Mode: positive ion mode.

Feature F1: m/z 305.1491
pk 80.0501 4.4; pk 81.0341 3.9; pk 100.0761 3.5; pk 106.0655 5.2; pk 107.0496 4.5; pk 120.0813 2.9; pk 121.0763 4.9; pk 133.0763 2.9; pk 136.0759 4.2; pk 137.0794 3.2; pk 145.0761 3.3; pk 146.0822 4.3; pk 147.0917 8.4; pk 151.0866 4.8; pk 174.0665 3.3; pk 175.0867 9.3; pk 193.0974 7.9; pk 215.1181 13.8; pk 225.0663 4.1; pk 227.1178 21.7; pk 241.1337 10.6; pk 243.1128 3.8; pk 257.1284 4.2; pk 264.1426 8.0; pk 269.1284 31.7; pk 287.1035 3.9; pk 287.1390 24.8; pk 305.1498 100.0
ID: Tentative composition C16H21N2O4+. A better scan would help confirm this. tR 8.4 min.
Annotated peaks: m/z 305.1498 precursor; m/z 287.1390 C16H19N2O3+ loss of H2O; m/z 269.1284 C16H17N2O2+ loss of 2 H2O; m/z 257.1284 C15H17N2O2+ loss of CH4O2; m/z 243.1128 C14H15N2O2+ loss of C2H6O2; m/z 241.1337 C15H17N2O+ loss of CH2O2 + H2O; m/z 227.1178 C14H15N2O+ loss of C2H6O3; m/z 225.0663 C13H9N2O2+ loss of C3H12O2; m/z 215.1181 C13H15N2O+ loss of C3H6O3; m/z 193.0974 C10H13N2O2+ loss of C6H8O2; m/z 175.0867 C10H11N2O+ loss of C6H10O3; m/z 151.0866 C8H11N2O+ loss of C8H10O3; m/z 147.0917 C9H11N2+ loss of C7H10O4; m/z 146.0822 C6H12NO3+ loss of C10H9NO; m/z 145.0761 C9H9N2+ loss of C7H12O4; m/z 136.0759 C8H10NO+ loss of C8H11NO3; m/z 133.0763 C8H9N2+ loss of C8H12O4; m/z 121.0763 C7H9N2+ loss of C9H12O4; m/z 120.0813 C8H10N+ loss of C8H11NO4; m/z 107.0496 C7H7O+ loss of C9H14N2O3; m/z 106.0655 C7H8N+ loss of C9H13NO4; m/z 100.0761 C5H10NO+; m/z 81.0341 C5H5O+; m/z 80.0501 C5H6N+
Candidates for C16H20N2O4 [M+H]+, with the chance of each: OCC1C(O)C(O)C(O)c2nc(CCc3ccccc3)cn21 11%; something else 89%

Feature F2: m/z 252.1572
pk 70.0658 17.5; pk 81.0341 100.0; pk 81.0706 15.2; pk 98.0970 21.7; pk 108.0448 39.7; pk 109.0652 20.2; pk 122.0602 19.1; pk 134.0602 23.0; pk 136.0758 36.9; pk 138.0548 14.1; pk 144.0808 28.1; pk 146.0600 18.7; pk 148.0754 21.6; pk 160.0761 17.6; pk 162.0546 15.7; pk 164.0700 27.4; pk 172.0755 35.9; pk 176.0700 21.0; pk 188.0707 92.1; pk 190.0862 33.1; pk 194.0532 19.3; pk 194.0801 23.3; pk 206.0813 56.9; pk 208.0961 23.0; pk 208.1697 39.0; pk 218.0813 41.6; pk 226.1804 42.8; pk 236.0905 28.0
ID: Small ions: 148.0754 C9H10NO+, 98.0970 C6H12N+. tR 8.4 min.

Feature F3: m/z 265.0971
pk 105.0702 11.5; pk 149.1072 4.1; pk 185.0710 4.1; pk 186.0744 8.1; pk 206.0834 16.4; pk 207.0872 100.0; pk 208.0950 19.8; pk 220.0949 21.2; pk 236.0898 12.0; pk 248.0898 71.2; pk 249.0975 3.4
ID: The ion is C16H13N2O2+. A better scan would help confirm this. Some main peaks are unassigned, so the spectrum may be mixed. tR 8.4 min.

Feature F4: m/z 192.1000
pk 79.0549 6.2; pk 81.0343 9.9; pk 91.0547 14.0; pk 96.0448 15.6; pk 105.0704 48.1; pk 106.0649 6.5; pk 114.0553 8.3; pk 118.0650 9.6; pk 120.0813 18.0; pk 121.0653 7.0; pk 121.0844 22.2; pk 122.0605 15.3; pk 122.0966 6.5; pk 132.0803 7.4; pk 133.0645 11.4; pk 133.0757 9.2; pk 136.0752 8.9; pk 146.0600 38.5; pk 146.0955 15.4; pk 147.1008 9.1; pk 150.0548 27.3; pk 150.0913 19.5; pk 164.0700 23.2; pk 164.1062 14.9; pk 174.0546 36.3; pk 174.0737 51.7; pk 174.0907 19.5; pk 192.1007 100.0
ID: Neutral losses: H2O to 174.0907, CO to 164.1062, C2H4 to 164.0700, CH2O2 to 146.0955. Small ions: 150.0913 C9H12NO+, 150.0548 C8H8NO2+, 133.0757 C8H9N2+, 133.0645 C9H9O+, 122.0966 C8H12N+, 122.0605 C7H8NO+, 120.0813 C8H10N+, 118.0650 C8H8N+, 114.0553 C5H8NO2+, 106.0649 C7H8N+, 96.0448 C5H6NO+. Often a marker: 120.0813 (phenylalanine immonium); isomers are possible. tR 8.4 min.

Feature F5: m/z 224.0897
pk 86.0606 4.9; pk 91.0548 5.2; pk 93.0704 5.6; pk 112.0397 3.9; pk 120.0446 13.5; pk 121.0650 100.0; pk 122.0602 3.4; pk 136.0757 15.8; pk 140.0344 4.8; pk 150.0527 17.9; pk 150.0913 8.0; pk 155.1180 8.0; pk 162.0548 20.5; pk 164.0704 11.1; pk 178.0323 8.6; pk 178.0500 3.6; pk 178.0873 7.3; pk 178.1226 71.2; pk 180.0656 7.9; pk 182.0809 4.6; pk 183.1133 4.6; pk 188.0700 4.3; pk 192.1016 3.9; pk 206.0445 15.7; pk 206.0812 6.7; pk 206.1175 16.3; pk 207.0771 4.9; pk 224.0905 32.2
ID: Small ions: 150.0913 C9H12NO+, 93.0704 C7H9+. tR 8.4 min.

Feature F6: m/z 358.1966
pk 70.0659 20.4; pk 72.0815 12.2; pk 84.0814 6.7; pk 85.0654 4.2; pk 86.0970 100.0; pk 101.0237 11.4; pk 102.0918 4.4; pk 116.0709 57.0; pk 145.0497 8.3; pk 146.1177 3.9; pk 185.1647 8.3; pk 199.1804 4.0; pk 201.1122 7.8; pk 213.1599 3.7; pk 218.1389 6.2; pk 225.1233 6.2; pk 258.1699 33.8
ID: Likely formula C16H27N3O6 ([M+H]+, ion C16H28N3O6+). tR 8.5 min.
Annotated peaks: m/z 258.1699 C13H24NO4+ loss of C3H4N2O2; m/z 225.1233 C11H17N2O3+ loss of C5H11NO3; m/z 218.1389 C10H20NO4+ loss of C6H8N2O2; m/z 201.1122 C10H17O4+ loss of C6H11N3O2; m/z 185.1647 C10H21N2O+ loss of C6H7NO5; m/z 145.0497 C6H9O4+; m/z 116.0709 C5H10NO2+; m/z 102.0918 C5H12NO+; m/z 101.0237 C4H5O3+; m/z 86.0970 C5H12N+; m/z 85.0654 C5H9O+; m/z 84.0814 C5H10N+; m/z 72.0815 C4H10N+; m/z 70.0659 C4H8N+

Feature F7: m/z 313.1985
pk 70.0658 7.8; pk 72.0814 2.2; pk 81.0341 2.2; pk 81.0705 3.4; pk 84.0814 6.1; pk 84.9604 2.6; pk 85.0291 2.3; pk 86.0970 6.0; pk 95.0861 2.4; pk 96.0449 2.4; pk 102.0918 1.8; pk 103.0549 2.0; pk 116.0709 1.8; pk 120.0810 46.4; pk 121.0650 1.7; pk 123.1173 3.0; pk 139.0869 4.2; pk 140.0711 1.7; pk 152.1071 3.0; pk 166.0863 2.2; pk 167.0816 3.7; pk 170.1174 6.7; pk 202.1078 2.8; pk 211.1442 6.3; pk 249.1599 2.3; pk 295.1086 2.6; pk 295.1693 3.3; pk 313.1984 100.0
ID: Small ions: 152.1071 C9H14NO+, 139.0869 C7H11N2O+, 123.1173 C9H15+, 120.0810 C8H10N+, 96.0449 C5H6NO+, 95.0861 C7H11+, 86.0970 C5H12N+, 84.0814 C5H10N+, 81.0705 C6H9+. Often a marker: 120.0810 (phenylalanine immonium); isomers are possible. tR 8.5 min.

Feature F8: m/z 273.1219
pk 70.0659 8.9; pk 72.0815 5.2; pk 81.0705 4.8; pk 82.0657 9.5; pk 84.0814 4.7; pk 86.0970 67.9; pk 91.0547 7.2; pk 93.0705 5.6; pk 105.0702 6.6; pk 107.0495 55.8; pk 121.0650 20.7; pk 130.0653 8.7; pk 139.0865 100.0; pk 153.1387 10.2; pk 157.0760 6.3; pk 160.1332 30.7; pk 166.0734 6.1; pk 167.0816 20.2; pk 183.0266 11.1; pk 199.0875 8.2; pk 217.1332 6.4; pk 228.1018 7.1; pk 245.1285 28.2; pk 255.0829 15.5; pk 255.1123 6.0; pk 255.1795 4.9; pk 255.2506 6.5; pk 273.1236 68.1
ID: Likely formula C15H16N2O3 ([M+H]+, ion C15H17N2O3+). tR 8.5 min.
Annotated peaks: m/z 273.1236 precursor; m/z 255.1123 C15H15N2O2+ loss of H2O; m/z 245.1285 C14H17N2O2+ loss of CO; m/z 228.1018 C14H14NO2+ loss of CH3NO; m/z 217.1332 C13H17N2O+ loss of C2O2; m/z 199.0875 C12H11N2O+ loss of C3H6O2; m/z 167.0816 C8H11N2O2+ loss of C7H6O; m/z 157.0760 C10H9N2+ loss of C5H8O3; m/z 139.0865 C7H11N2O+ loss of C8H6O2; m/z 130.0653 C9H8N+ loss of C6H9NO3; m/z 121.0650 C8H9O+ loss of C7H8N2O2; m/z 107.0495 C7H7O+ loss of C8H10N2O2; m/z 105.0702 C8H9+ loss of C7H8N2O3; m/z 93.0705 C7H9+ loss of C8H8N2O3; m/z 91.0547 C7H7+ loss of C8H10N2O3; m/z 86.0970 C5H12N+ loss of C10H5NO3; m/z 84.0814 C5H10N+ loss of C10H7NO3; m/z 82.0657 C5H8N+ loss of C10H9NO3; m/z 81.0705 C6H9+ loss of C9H8N2O3; m/z 72.0815 C4H10N+; m/z 70.0659 C4H8N+
Candidates for C15H16N2O3 [M+H]+, with the chance of each: O=C1NC(Cc2ccc(O)cc2)C(=O)N2CCCC=C12 (in silico) 8%; CN1C(=O)C2CCCN2C(=O)C1=Cc1ccc(O)cc1 4%; something else 88%

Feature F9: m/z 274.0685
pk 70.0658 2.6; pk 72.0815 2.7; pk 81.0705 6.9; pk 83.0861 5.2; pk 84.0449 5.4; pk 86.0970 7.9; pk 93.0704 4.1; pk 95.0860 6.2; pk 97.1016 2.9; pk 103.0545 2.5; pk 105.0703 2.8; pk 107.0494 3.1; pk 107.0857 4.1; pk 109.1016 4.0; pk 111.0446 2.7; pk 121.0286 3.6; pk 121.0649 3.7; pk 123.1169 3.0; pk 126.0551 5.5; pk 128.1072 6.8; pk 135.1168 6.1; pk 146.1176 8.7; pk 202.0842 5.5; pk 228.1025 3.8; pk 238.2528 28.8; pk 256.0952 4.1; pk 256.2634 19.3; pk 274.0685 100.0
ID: Tentative composition C12H13NNaO5+. This ion alone may not settle the call. tR 8.5 min.

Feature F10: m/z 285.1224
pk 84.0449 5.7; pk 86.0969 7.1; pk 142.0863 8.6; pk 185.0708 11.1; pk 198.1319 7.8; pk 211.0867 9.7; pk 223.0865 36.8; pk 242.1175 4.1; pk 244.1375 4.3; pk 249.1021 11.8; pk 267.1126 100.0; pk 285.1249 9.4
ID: Likely formula C16H16N2O3 ([M+H]+, ion C16H17N2O3+). tR 8.5 min.
Annotated peaks: m/z 285.1249 precursor; m/z 267.1126 C16H15N2O2+ loss of H2O; m/z 249.1021 C16H13N2O+ loss of 2 H2O; m/z 242.1175 C15H16NO2+ loss of HNCO; m/z 223.0865 C14H11N2O+ loss of C2H6O2; m/z 211.0867 C13H11N2O+ loss of C3H6O2; m/z 185.0708 C11H9N2O+ loss of C5H8O2; m/z 142.0863 C7H12NO2+ loss of C9H5NO; m/z 84.0449 C4H6NO+
Candidates for C16H16N2O3 [M+H]+, with the chance of each: Fusarindole D, O=C(CCC(O)CO)c1nccc2c1[nH]c1ccccc12 30%; Fusarindole E, O=C(c1nccc2c1[nH]c1ccccc12)C(O)CCCO 9%; something else 61%

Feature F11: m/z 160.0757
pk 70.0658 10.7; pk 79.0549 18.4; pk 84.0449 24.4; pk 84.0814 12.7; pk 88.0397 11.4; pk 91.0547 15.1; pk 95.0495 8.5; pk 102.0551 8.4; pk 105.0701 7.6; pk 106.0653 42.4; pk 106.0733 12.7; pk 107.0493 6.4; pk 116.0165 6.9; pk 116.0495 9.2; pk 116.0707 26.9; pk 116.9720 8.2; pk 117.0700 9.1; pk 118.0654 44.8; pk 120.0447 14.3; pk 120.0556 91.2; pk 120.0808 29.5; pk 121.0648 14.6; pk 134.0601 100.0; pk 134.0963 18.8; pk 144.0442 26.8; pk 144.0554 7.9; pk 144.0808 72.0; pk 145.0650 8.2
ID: Tentative composition C10H10NO+. tR 8.6 min.
Annotated peaks: m/z 144.0442 C9H6NO+ loss of CH4; m/z 134.0601 C8H8NO+ loss of C2H2; m/z 121.0648 C8H9O+ loss of C2HN; m/z 120.0447 C7H6NO+ loss of C3H4; m/z 118.0654 C8H8N+ loss of C2H2O; m/z 117.0700 C9H9+ loss of HNCO; m/z 116.0495 C8H6N+ loss of C2H4O; m/z 107.0493 C7H7O+ loss of C3H3N; m/z 106.0653 C7H8N+ loss of C3H2O; m/z 105.0701 C8H9+ loss of C2HNO; m/z 95.0495 C6H7O+ loss of C4H3N; m/z 91.0547 C7H7+ loss of C3H3NO; m/z 84.0449 C4H6NO+ loss of C6H4; m/z 79.0549 C6H7+ loss of C4H3NO

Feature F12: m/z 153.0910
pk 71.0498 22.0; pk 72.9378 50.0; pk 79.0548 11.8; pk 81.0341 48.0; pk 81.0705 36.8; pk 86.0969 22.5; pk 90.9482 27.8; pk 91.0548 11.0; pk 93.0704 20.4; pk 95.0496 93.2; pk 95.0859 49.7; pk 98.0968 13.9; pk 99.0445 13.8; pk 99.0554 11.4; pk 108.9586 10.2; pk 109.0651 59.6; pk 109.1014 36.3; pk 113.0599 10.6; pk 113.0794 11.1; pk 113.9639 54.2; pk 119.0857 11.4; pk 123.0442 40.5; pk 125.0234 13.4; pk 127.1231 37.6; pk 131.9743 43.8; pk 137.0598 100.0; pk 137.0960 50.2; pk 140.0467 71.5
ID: Neutral losses: CO2 to 109.1014, C2H4O2 to 93.0704. Small ions: 137.0960 C9H13O+, 123.0442 C7H7O2+, 119.0857 C9H11+, 113.0599 C6H9O2+, 109.1014 C8H13+, 109.0651 C7H9O+, 99.0554 C4H7N2O+, 99.0445 C5H7O2+, 95.0859 C7H11+, 95.0496 C6H7O+, 93.0704 C7H9+, 91.0548 C7H7+, 81.0705 C6H9+, 81.0341 C5H5O+, 79.0548 C6H7+. tR 8.6 min.

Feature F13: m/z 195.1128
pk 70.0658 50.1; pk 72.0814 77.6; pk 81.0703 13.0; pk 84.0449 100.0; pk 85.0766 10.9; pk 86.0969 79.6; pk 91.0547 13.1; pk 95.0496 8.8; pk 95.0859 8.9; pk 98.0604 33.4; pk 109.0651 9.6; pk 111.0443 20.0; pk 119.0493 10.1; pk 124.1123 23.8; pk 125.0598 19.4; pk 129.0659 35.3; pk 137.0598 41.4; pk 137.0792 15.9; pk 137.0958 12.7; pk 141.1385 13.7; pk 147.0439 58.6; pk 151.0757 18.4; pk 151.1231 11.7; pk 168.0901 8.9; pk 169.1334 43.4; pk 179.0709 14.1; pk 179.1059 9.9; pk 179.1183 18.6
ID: Tentative composition C10H15N2O2+. tR 8.6 min.
Annotated peaks: m/z 151.1231 C9H15N2+ loss of CO2; m/z 151.0757 C9H11O2+ loss of CH4N2; m/z 137.0958 C9H13O+ loss of CH2N2O; m/z 137.0598 C8H9O2+ loss of C2H6N2; m/z 129.0659 C5H9N2O2+ loss of C5H6; m/z 125.0598 C7H9O2+ loss of C3H6N2; m/z 124.1123 C8H14N+ loss of C2HNO2; m/z 119.0493 C8H7O+ loss of C2H8N2O; m/z 111.0443 C6H7O2+ loss of C4H8N2; m/z 109.0651 C7H9O+ loss of C3H6N2O; m/z 98.0604 C5H8NO+ loss of C5H7NO; m/z 95.0859 C7H11+ loss of C3H4N2O2; m/z 95.0496 C6H7O+ loss of C4H8N2O; m/z 91.0547 C7H7+ loss of C3H8N2O2; m/z 86.0969 C5H12N+ loss of C5H3NO2; m/z 85.0766 C4H9N2+ loss of C6H6O2; m/z 84.0449 C4H6NO+ loss of C6H9NO; m/z 81.0703 C6H9+ loss of C4H6N2O2; m/z 72.0814 C4H10N+ loss of C6H5NO2; m/z 70.0658 C4H8N+ loss of C6H7NO2

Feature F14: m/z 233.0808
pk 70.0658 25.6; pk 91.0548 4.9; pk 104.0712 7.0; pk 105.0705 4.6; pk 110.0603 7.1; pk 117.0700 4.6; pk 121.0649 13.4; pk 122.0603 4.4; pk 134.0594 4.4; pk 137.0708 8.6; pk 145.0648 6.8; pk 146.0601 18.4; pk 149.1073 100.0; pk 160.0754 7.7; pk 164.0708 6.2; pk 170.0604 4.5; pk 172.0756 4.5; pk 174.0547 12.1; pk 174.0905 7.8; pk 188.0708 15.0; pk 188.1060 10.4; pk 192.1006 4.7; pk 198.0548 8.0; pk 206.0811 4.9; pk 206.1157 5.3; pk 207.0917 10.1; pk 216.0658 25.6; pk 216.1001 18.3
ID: Small ions: 160.0754 C10H10NO+, 137.0708 C7H9N2O+, 121.0649 C8H9O+, 110.0603 C6H8NO+, 104.0712 C4H10NO2+. tR 8.6 min.

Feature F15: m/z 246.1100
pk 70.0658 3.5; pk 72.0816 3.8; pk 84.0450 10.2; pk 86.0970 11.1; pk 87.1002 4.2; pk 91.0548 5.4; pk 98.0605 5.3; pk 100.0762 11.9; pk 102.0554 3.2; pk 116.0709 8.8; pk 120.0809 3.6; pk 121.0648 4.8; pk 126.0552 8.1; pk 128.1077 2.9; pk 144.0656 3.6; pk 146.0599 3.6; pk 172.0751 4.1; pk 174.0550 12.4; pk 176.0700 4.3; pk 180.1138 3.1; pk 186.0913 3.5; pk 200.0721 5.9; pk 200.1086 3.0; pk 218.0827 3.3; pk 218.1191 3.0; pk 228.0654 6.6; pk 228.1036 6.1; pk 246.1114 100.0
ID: Small ions: 144.0656 C6H10NO3+, 126.0552 C6H8NO2+, 121.0648 C8H9O+, 120.0809 C8H10N+, 116.0709 C5H10NO2+, 102.0554 C4H8NO2+, 100.0762 C5H10NO+, 98.0605 C5H8NO+, 91.0548 C7H7+, 86.0970 C5H12N+, 84.0450 C4H6NO+. Often a marker: 120.0809 (phenylalanine immonium), 91.0548 (benzyl or tropylium), 86.0970 (leucine or isoleucine immonium); isomers are possible. tR 8.6 min.

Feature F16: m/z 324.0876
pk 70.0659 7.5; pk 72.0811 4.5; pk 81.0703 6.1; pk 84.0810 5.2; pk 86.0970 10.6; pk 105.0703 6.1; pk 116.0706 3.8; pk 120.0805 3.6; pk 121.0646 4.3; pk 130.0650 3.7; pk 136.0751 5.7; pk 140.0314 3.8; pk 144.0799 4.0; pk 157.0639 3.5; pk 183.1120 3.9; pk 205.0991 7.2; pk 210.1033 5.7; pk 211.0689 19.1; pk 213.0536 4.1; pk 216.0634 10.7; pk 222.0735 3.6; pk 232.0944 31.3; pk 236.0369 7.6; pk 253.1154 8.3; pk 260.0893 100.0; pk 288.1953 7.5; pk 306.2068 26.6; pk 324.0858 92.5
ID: Small ions: 105.0703 C8H9+, 86.0970 C5H12N+, 84.0810 C5H10N+, 81.0703 C6H9+. tR 8.6 min.

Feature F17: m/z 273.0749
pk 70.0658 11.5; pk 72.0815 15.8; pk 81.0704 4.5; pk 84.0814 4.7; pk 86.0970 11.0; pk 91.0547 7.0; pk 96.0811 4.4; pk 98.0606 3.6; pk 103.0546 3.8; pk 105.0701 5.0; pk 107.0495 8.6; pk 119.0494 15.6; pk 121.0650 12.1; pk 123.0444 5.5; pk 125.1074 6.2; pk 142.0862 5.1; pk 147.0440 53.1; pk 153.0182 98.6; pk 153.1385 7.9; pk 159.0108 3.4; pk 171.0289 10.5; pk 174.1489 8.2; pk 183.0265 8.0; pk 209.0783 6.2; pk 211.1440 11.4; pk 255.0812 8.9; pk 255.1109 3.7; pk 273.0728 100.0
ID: Small ions: 171.0289 C7H7O5+, 142.0862 C7H12NO2+, 125.1074 C7H13N2+, 123.0444 C7H7O2+, 121.0650 C8H9O+, 107.0495 C7H7O+, 105.0701 C8H9+, 91.0547 C7H7+, 86.0970 C5H12N+. tR 8.6 min.

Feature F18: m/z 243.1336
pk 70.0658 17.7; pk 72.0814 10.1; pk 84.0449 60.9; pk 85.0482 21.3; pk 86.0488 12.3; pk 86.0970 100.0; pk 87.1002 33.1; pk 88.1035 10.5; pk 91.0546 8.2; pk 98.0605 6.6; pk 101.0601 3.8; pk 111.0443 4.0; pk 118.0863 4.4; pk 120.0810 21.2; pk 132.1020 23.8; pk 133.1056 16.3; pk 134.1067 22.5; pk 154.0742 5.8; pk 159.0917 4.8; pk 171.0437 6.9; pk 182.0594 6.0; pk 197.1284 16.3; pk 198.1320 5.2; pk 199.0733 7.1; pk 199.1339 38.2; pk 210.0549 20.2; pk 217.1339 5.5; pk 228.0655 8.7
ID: Likely formula C11H18N2O4 ([M+H]+, ion C11H19N2O4+). tR 8.7 min.
Annotated peaks: m/z 197.1284 C10H17N2O2+ loss of CH2O2; m/z 159.0917 C10H11N2+ loss of CH8O4; m/z 132.1020 C6H14NO2+ loss of C5H5NO2; m/z 120.0810 C8H10N+ loss of C3H9NO4; m/z 118.0863 C5H12NO2+ loss of C6H7NO2; m/z 111.0443 C6H7O2+ loss of C5H12N2O2; m/z 98.0605 C5H8NO+ loss of C6H11NO3; m/z 91.0546 C7H7+ loss of C4H12N2O4; m/z 86.0970 C5H12N+ loss of C6H7NO4; m/z 84.0449 C4H6NO+ loss of C7H13NO3; m/z 72.0814 C4H10N+ loss of C7H9NO4; m/z 70.0658 C4H8N+ loss of C7H11NO4

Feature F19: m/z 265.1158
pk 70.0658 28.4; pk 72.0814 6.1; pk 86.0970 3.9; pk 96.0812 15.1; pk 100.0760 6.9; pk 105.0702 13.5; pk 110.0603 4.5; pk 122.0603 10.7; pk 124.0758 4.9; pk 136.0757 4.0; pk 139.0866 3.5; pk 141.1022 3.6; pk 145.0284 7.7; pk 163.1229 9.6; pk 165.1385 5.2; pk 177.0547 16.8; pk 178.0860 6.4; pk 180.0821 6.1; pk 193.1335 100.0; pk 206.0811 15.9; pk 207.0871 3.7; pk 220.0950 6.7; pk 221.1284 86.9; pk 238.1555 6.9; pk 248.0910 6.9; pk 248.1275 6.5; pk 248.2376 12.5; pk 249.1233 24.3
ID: Likely formula C11H18N2O4 ([M+Na]+, ion C11H18N2NaO4+). This ion alone may not settle the call. tR 8.7 min.
Annotated peaks: m/z 220.0950 C10H15NNaO3+ loss of CH3NO; m/z 206.0811 C11H12NO3+ loss of H6NNaO; m/z 178.0860 C10H12NO2+ loss of CH6NNaO2; m/z 177.0547 C10H9O3+ loss of CH9N2NaO; m/z 163.1229 C10H15N2+ loss of CH3NaO4; m/z 145.0284 C9H5O2+ loss of C2H13N2NaO2; m/z 136.0757 C8H10NO+ loss of C3H8NNaO3; m/z 124.0758 C7H10NO+ loss of C4H8NNaO3; m/z 122.0603 C7H8NO+ loss of C4H10NNaO3; m/z 110.0603 C6H8NO+ loss of C5H10NNaO3; m/z 105.0702 C8H9+ loss of C3H9N2NaO4; m/z 100.0760 C5H10NO+ loss of C6H8NNaO3; m/z 96.0812 C6H10N+ loss of C5H8NNaO4; m/z 72.0814 C4H10N+ loss of C7H8NNaO4; m/z 70.0658 C4H8N+ loss of C7H10NNaO4

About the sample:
Mass spectrometer: Q Exactive
Medium: YMS
Run type: medium control
Extract: methanol
Data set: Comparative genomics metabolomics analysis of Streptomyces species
